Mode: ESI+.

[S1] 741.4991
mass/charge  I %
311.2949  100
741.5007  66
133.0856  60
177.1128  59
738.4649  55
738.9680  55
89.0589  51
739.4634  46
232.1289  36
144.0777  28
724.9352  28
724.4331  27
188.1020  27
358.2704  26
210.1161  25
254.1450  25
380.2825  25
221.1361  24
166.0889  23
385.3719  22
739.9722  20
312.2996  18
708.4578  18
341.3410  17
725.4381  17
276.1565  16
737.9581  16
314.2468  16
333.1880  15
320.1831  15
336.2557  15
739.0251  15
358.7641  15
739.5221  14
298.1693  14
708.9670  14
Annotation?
Low-mass fragments fit 133.0856 C6H13O3+, 89.0589 C4H9O2+. Commonly read as 133.0856 (polyethylene glycol unit), 89.0589 (polyethylene glycol unit), though other structures fit. RT 474 s.

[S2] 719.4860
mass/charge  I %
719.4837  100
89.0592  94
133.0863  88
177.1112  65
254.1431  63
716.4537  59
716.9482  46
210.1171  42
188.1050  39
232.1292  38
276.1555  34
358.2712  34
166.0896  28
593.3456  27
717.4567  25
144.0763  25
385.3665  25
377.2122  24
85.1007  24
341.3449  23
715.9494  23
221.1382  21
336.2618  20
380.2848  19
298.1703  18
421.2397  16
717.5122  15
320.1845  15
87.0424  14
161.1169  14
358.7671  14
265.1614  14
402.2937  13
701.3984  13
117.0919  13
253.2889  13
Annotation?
Low-mass fragments fit 161.1169 C8H17O3+, 144.0763 C5H10N3O2+, 89.0592 C4H9O2+, 85.1007 C6H13+. Commonly read as 89.0592 (polyethylene glycol unit), though other structures fit. RT 475 s.

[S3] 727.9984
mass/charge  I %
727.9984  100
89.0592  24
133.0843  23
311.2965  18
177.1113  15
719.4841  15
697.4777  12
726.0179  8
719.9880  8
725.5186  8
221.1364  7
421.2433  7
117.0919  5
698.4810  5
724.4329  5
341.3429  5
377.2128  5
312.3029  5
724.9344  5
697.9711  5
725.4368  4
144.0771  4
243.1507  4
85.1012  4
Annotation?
Low-mass fragments fit 89.0592 C4H9O2+, 85.1012 C6H13+. Commonly read as 89.0592 (polyethylene glycol unit), though other structures fit. RT 475 s.

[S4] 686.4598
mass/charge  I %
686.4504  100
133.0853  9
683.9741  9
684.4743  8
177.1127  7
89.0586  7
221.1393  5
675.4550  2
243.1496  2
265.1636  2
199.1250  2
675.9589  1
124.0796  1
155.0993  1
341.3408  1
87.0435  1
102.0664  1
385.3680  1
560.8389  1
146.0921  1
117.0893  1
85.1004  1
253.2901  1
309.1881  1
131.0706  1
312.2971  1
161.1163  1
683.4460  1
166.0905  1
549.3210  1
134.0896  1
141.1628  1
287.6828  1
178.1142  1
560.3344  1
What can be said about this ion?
Low-mass fragments fit 141.1628 C10H21+, 133.0853 C6H13O3+, 89.0586 C4H9O2+, 87.0435 C4H7O2+, 85.1004 C6H13+. Commonly read as 133.0853 (polyethylene glycol unit), 89.0586 (polyethylene glycol unit), though other structures fit. RT 476 s.

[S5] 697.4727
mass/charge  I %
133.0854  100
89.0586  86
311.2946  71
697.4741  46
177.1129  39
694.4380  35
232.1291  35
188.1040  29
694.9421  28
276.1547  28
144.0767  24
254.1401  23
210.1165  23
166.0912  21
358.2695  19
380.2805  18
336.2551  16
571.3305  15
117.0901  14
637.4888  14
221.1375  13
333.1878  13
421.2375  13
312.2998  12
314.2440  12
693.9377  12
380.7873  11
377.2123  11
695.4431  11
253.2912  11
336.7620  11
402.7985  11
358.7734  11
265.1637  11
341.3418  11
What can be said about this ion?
Low-mass fragments fit 133.0854 C6H13O3+, 89.0586 C4H9O2+. Commonly read as 133.0854 (polyethylene glycol unit), 89.0586 (polyethylene glycol unit), though other structures fit. RT 476 s.

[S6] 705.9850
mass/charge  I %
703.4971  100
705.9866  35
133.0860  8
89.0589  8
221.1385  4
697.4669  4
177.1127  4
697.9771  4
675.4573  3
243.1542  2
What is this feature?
Low-mass fragments fit 133.0860 C6H13O3+, 89.0589 C4H9O2+. RT 476 s.

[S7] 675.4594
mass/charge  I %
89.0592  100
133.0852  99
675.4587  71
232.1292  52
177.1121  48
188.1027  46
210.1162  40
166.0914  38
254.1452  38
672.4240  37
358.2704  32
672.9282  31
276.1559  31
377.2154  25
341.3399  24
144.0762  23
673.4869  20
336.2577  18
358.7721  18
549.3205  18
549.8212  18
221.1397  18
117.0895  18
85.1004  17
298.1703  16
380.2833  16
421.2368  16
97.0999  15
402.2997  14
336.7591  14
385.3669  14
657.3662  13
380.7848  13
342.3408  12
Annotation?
Low-mass fragments fit 144.0762 C5H10N3O2+, 133.0852 C6H13O3+, 89.0592 C4H9O2+, 85.1004 C6H13+. Commonly read as 133.0852 (polyethylene glycol unit), 89.0592 (polyethylene glycol unit), though other structures fit. RT 477 s.

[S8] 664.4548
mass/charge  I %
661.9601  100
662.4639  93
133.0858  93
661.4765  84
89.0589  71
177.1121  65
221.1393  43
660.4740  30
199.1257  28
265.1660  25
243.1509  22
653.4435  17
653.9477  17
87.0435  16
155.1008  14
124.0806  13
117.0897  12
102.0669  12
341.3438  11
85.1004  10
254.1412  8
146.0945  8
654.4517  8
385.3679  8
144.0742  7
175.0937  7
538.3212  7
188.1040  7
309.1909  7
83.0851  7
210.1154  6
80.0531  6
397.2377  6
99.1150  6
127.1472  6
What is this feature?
Low-mass fragments fit 133.0858 C6H13O3+, 127.1472 C9H19+, 89.0589 C4H9O2+, 87.0435 C4H7O2+, 85.1004 C6H13+, 83.0851 C6H11+. Commonly read as 133.0858 (polyethylene glycol unit), 89.0589 (polyethylene glycol unit), though other structures fit. RT 477 s.

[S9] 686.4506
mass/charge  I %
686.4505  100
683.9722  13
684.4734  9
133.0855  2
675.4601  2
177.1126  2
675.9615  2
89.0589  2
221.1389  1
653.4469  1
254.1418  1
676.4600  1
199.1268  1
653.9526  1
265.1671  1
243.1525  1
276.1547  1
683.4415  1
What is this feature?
Low-mass fragments fit 133.0855 C6H13O3+, 89.0589 C4H9O2+. Commonly read as 133.0855 (polyethylene glycol unit), though other structures fit. RT 477 s.

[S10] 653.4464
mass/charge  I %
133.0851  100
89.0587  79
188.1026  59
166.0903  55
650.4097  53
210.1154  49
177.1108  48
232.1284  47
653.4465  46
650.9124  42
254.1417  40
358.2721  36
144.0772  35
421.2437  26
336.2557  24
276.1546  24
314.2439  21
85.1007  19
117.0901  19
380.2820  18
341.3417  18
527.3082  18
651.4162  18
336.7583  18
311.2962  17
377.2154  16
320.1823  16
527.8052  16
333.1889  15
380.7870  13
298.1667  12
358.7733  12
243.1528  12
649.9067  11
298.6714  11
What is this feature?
Low-mass fragments fit 89.0587 C4H9O2+, 85.1007 C6H13+. Commonly read as 89.0587 (polyethylene glycol unit), though other structures fit. RT 478 s.

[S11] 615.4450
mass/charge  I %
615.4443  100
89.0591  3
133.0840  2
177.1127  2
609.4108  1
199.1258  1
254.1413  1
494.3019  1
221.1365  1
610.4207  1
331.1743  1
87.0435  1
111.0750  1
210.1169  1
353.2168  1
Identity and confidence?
The ion is C32H64NaO9+. This ion alone may not settle the call. RT 479 s.

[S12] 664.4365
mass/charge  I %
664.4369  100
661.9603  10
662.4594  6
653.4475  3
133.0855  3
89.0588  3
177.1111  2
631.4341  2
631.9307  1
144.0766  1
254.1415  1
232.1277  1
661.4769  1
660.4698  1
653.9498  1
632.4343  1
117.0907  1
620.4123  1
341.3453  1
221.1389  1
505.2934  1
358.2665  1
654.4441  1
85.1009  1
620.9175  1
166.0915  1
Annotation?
Low-mass fragments fit 133.0855 C6H13O3+, 117.0907 C6H13O2+, 89.0588 C4H9O2+, 85.1009 C6H13+. Commonly read as 133.0855 (polyethylene glycol unit), 89.0588 (polyethylene glycol unit), though other structures fit. RT 479 s.

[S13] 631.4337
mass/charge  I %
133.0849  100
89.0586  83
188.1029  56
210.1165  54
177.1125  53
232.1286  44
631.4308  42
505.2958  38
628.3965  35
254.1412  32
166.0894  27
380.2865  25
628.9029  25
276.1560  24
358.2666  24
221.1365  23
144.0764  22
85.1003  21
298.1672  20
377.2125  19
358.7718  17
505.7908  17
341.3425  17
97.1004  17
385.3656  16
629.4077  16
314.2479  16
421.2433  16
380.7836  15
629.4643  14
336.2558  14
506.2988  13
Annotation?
Low-mass fragments fit 97.1004 C7H13+, 89.0586 C4H9O2+, 85.1003 C6H13+. Commonly read as 89.0586 (polyethylene glycol unit), though other structures fit. RT 479 s.

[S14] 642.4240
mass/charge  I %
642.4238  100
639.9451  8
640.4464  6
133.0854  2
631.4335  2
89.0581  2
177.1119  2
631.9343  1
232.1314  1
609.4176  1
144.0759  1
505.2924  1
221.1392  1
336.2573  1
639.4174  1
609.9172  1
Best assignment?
Low-mass fragments fit 144.0759 C5H10N3O2+, 133.0854 C6H13O3+. Commonly read as 133.0854 (polyethylene glycol unit), though other structures fit. RT 480 s.

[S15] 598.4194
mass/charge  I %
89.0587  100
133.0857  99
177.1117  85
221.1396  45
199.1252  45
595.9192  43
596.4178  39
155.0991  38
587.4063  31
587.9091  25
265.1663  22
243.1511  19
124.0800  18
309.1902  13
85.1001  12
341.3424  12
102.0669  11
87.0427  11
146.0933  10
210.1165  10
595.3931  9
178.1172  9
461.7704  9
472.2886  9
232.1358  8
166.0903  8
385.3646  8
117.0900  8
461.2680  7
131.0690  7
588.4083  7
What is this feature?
Low-mass fragments fit 133.0857 C6H13O3+, 89.0587 C4H9O2+, 85.1001 C6H13+. Commonly read as 133.0857 (polyethylene glycol unit), 89.0587 (polyethylene glycol unit), though other structures fit. RT 480 s.
